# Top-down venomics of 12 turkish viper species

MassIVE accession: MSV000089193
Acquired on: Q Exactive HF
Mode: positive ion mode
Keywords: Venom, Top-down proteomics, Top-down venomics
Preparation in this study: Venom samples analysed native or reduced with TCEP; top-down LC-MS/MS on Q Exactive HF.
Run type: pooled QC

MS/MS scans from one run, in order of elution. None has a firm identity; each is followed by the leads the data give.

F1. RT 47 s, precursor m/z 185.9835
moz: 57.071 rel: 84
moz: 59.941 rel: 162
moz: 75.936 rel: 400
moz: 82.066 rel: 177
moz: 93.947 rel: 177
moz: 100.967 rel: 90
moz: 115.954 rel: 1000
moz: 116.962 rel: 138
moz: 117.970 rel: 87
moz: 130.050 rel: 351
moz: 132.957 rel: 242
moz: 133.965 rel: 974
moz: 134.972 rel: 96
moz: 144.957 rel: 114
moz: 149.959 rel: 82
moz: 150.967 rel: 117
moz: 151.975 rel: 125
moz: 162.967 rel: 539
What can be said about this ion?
Reads as inorganic or metal-containing ion.

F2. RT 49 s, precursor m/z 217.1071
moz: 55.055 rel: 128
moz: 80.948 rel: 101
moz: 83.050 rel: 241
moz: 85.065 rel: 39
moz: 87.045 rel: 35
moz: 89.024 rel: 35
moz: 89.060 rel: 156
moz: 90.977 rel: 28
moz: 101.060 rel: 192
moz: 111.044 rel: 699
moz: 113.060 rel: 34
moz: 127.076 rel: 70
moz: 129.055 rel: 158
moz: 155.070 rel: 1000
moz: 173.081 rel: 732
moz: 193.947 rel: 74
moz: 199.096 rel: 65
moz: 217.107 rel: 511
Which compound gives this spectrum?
Tentatively Lactone G (AA-DEG), O=C1CCCCC(=O)OCCOCCO1 (C10H16O5, [M+H]+).
Fragment ions: 55.055 = C4H7+; 83.050 = C5H7O+; 89.060 = C4H9O2+; 101.060 = C5H9O2+; 111.044 = C6H7O2+; 127.076 = C7H11O2+; 129.055 = C6H9O3+; 155.070 = C8H11O3+; 173.081 = C8H13O4+; 199.096 = C10H15O4+; 217.107 = C10H17O5+ precursor
Candidates for C10H16O5 [M+H]+, with the chance of each: Lactone G (AA-DEG), O=C1CCCCC(=O)OCCOCCO1 (0.62); other (0.38)

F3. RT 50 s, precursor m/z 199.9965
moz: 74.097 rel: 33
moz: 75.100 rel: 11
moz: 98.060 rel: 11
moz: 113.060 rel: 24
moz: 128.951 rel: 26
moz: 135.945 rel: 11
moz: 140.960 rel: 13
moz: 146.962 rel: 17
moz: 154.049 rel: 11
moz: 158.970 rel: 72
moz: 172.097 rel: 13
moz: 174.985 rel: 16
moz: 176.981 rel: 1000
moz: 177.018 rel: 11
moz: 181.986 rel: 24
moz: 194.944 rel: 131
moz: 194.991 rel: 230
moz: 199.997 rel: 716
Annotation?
Reads as inorganic or metal-containing ion.

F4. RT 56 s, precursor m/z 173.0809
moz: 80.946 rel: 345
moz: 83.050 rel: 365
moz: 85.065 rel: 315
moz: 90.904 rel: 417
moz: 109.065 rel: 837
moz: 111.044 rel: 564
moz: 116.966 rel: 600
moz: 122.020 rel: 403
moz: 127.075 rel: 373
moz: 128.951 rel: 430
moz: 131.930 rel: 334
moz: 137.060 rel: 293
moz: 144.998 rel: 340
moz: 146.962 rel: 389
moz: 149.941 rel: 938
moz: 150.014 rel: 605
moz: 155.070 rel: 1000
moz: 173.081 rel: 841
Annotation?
Ion formula C8H13O4+; adduct and structure open. Possibly formed in the source. Some main peaks are unassigned, so the spectrum may be mixed.

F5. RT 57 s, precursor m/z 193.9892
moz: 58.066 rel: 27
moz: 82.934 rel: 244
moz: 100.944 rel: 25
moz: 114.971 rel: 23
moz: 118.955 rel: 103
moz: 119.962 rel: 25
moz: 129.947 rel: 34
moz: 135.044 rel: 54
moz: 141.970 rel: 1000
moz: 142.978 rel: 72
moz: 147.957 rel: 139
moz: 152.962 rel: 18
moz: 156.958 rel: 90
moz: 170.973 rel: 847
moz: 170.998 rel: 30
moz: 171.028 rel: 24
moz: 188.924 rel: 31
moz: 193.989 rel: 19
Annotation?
Reads as inorganic or metal-containing ion.

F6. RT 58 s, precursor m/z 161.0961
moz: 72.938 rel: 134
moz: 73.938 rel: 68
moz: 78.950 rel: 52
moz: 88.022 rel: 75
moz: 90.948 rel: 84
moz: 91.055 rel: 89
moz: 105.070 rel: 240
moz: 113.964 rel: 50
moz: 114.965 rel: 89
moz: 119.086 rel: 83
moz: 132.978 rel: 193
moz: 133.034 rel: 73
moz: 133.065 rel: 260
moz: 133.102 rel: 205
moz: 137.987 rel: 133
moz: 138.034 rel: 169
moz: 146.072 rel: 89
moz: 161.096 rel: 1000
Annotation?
Ion formula C11H13O+; adduct and structure open.

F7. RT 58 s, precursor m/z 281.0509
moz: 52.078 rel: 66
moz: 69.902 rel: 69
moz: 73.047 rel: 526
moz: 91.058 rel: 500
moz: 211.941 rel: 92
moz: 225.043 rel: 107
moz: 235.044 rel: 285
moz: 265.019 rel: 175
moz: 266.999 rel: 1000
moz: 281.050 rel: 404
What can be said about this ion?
Reads as siloxane background ion.

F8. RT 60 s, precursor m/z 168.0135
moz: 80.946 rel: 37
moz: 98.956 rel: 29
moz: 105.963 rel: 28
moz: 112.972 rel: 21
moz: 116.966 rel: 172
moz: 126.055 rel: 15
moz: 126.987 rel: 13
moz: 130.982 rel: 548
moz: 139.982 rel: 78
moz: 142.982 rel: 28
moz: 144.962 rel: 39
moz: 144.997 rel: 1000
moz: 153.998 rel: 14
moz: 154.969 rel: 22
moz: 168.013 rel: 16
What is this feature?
Reads as inorganic or metal-containing ion.

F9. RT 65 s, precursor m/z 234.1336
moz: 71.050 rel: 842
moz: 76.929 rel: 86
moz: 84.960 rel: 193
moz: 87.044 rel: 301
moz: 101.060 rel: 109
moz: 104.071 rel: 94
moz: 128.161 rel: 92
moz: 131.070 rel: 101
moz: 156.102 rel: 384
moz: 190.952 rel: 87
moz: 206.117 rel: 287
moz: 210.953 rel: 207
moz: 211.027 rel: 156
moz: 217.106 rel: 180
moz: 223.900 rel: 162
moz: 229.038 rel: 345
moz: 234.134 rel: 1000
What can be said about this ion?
Tentative composition C10H20NO5+.
Fragment ions: 71.050 = C4H7O+; 87.044 = C4H7O2+; 101.060 = C5H9O2+; 104.071 = C4H10NO2+; 131.070 = C6H11O3+; 156.102 = C8H14NO2+; 234.134 = C10H20NO5+ precursor

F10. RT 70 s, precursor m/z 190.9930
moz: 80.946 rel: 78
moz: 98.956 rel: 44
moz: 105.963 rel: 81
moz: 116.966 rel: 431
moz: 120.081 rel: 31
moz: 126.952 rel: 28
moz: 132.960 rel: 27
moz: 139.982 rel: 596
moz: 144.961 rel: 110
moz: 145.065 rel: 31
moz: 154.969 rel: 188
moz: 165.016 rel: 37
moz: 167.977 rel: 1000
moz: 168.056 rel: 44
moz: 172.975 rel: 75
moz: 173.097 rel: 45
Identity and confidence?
Reads as inorganic or metal-containing ion.

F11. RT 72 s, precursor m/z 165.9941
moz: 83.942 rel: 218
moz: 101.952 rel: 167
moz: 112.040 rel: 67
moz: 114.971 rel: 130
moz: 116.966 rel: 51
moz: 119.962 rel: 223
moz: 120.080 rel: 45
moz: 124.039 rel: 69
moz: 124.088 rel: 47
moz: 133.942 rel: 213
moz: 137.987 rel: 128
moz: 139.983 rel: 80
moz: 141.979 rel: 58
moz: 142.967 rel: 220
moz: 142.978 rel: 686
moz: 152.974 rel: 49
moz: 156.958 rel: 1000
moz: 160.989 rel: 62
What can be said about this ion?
Reads as inorganic or metal-containing ion.

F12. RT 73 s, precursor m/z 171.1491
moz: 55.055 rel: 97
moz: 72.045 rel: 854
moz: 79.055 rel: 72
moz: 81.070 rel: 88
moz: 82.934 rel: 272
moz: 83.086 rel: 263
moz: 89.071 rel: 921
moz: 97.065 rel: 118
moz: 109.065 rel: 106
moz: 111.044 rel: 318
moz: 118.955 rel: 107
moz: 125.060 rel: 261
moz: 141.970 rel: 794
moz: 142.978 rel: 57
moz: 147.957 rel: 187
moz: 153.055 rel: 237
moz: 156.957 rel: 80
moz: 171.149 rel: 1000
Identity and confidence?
Likely formula C9H18N2O ([M+H]+, ion C9H19N2O+).

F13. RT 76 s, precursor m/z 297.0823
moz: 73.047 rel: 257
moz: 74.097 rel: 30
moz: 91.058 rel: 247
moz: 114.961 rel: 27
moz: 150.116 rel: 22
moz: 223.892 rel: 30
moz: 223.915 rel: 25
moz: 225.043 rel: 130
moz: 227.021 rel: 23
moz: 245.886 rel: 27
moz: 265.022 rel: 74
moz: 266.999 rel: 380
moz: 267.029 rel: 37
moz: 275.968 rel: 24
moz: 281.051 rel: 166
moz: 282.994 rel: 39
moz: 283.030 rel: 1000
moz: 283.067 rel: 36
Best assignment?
Likely iron adduct ion: FeC10H25O4S+.

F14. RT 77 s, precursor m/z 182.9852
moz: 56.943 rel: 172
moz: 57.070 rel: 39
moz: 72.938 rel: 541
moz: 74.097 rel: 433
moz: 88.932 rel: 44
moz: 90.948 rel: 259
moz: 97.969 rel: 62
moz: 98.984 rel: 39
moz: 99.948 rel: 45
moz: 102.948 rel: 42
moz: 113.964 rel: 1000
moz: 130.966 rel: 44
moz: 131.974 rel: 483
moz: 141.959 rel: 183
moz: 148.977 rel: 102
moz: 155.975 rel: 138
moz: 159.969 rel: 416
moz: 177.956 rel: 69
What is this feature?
Reads as inorganic or metal-containing ion.

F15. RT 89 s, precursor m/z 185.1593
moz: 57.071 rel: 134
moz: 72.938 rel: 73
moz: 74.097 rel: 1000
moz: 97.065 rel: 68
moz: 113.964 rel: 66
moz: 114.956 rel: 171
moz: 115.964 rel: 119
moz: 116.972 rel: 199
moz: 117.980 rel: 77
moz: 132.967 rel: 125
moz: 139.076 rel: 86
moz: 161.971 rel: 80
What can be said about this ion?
Not annotated.

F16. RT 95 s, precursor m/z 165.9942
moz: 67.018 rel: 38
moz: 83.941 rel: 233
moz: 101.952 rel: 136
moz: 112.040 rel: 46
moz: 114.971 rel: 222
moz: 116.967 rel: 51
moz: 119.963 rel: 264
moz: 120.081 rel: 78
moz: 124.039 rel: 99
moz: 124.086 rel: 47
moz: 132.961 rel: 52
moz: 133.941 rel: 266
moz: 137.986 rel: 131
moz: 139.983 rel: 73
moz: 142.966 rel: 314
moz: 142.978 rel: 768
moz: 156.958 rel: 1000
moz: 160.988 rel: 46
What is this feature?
Reads as inorganic or metal-containing ion.

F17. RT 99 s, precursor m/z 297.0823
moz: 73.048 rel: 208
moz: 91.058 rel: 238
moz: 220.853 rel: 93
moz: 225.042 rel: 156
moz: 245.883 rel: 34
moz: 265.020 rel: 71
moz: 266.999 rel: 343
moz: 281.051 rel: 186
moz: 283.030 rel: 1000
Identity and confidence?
Likely iron adduct ion: FeC10H25O4S+.

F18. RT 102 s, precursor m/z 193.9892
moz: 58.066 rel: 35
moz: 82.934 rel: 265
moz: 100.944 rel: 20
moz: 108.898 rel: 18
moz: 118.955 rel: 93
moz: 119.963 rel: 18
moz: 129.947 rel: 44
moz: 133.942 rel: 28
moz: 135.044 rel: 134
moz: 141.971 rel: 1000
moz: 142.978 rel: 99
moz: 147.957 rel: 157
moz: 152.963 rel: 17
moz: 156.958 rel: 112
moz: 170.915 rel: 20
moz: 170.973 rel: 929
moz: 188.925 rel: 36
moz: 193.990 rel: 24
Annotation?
Reads as inorganic or metal-containing ion.

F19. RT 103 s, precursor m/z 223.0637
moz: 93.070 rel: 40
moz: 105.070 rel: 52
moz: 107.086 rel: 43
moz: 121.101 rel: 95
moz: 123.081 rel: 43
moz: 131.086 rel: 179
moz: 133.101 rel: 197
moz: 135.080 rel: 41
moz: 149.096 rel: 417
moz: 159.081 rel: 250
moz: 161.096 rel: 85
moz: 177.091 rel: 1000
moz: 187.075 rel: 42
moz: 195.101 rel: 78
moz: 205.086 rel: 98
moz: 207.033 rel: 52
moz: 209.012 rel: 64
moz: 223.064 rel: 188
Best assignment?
Fragments with one fitting formula: 131.086 C10H11+, 105.070 C8H9+.

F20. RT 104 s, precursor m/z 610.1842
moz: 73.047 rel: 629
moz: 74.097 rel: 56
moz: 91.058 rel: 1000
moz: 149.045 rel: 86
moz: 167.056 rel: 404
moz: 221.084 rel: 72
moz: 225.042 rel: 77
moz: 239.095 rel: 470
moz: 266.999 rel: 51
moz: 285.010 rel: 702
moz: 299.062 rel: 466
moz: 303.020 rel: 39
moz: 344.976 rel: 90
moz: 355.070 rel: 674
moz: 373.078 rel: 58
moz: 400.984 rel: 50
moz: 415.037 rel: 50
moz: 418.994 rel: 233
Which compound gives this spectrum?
Reads as siloxane background ion.

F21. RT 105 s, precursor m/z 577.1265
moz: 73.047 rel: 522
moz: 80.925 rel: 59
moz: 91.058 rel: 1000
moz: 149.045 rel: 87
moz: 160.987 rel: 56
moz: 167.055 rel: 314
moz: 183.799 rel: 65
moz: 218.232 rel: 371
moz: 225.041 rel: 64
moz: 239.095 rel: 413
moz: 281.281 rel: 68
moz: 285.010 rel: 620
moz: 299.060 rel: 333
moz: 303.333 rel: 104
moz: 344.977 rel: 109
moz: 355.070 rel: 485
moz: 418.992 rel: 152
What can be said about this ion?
Reads as siloxane background ion.

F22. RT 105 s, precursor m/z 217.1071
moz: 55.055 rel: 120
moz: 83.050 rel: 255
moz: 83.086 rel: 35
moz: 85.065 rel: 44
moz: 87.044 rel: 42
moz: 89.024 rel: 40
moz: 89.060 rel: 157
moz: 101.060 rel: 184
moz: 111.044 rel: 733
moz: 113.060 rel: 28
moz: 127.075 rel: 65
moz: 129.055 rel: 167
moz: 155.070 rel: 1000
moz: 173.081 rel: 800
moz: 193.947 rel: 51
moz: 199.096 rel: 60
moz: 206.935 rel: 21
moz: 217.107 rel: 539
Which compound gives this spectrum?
Tentatively Lactone G (AA-DEG), O=C1CCCCC(=O)OCCOCCO1 (C10H16O5, [M+H]+).
Fragment ions: 55.055 = C4H7+; 83.050 = C5H7O+; 85.065 = C5H9O+; 87.044 = C4H7O2+; 89.060 = C4H9O2+; 101.060 = C5H9O2+; 111.044 = C6H7O2+; 127.075 = C7H11O2+; 129.055 = C6H9O3+; 155.070 = C8H11O3+; 173.081 = C8H13O4+; 199.096 = C10H15O4+; 217.107 = C10H17O5+ precursor
Candidates for C10H16O5 [M+H]+, with the chance of each: Lactone G (AA-DEG), O=C1CCCCC(=O)OCCOCCO1 (0.62); other (0.38)

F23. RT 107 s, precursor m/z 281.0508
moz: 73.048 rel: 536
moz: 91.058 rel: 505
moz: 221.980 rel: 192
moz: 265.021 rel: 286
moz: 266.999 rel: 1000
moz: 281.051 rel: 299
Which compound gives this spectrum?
Reads as siloxane background ion.

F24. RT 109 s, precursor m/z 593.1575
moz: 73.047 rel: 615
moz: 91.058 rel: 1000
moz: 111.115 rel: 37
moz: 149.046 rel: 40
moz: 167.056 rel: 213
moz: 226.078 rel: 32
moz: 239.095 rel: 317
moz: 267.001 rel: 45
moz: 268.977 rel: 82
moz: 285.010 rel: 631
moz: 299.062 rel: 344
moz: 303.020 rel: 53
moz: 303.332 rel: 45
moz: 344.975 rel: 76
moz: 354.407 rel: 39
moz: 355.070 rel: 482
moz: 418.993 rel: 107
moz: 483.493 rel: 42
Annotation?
Reads as siloxane background ion.

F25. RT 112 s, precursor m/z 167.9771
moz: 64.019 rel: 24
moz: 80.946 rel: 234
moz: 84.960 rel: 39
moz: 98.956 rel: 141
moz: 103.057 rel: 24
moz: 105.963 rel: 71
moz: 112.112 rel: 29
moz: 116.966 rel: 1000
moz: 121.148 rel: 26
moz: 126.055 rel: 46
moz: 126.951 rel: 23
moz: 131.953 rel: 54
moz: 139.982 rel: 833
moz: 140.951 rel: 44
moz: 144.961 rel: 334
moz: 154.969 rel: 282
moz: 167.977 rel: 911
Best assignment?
Reads as inorganic or metal-containing ion.
